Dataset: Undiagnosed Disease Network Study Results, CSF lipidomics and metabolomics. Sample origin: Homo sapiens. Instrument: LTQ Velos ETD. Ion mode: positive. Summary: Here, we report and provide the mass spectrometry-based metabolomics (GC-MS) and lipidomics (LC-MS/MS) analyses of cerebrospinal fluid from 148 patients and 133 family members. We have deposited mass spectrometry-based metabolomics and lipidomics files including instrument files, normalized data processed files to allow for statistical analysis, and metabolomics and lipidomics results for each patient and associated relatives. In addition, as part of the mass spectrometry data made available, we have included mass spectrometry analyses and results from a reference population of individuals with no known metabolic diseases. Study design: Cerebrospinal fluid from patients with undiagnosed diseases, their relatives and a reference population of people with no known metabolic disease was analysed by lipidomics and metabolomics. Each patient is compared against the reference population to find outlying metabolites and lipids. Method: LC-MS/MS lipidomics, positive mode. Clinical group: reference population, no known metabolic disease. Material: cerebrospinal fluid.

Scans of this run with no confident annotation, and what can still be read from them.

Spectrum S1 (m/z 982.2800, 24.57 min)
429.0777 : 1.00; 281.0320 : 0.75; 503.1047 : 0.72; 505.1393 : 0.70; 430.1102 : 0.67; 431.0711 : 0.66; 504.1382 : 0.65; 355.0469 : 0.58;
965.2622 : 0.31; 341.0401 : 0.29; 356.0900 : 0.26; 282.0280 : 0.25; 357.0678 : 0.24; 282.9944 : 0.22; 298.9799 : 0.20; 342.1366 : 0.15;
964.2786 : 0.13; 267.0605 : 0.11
Reads as siloxane background ion. This scan alone may not settle the call.

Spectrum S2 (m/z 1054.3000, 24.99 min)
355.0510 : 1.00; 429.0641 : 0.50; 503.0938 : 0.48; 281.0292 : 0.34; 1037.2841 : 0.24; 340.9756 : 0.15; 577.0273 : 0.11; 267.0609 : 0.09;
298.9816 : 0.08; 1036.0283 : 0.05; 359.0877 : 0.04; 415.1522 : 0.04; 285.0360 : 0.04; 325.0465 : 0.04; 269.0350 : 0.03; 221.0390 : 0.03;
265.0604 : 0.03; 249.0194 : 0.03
Reads as siloxane background ion. This scan alone may not settle the call.

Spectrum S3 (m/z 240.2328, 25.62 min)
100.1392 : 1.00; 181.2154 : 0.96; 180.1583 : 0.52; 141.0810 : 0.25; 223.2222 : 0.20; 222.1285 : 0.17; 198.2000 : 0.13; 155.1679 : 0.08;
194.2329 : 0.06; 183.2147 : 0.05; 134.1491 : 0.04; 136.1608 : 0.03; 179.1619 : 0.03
Ion formula probably C15H30NO+. This scan alone may not settle the call.

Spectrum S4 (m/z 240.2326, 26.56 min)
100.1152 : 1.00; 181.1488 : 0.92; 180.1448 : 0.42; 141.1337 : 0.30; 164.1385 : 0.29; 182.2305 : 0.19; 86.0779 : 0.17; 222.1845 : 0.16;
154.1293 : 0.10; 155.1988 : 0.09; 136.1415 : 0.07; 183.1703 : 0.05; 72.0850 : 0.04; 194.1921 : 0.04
Ion formula probably C15H30NO+. This scan alone may not settle the call.

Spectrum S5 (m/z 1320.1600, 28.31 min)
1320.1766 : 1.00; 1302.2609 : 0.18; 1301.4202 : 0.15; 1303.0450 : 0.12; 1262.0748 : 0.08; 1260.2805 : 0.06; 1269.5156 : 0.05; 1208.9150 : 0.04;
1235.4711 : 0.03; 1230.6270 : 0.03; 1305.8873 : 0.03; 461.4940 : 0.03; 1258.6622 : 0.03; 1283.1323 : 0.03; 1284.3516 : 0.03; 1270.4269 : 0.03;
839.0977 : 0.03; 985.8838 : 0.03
Composition C90H152NaO4+; not identified further. This ion alone may not settle the call.

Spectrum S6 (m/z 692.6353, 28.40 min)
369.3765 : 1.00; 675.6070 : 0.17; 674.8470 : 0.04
Ion formula probably C47H82NO2+. Much of the strong signal is not assigned to this ion.

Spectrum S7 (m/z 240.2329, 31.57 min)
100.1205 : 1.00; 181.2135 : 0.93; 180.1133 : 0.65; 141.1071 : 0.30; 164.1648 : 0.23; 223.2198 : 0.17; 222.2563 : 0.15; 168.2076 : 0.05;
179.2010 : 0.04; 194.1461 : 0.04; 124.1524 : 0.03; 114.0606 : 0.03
Ion formula probably C15H30NO+. This scan alone may not settle the call.

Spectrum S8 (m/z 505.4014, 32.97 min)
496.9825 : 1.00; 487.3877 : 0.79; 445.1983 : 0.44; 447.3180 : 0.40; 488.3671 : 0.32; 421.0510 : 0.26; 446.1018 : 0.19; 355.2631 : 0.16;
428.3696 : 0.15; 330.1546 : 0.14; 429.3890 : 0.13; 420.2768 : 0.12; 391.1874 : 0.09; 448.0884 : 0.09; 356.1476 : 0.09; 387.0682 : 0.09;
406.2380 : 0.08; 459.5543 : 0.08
Ion formula probably C30H53N2O4+.

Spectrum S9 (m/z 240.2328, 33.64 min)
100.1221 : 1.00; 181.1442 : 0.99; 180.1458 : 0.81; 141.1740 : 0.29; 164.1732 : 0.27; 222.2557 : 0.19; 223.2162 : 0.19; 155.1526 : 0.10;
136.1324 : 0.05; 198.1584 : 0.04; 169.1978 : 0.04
Ion formula probably C15H30NO+. This scan alone may not settle the call.
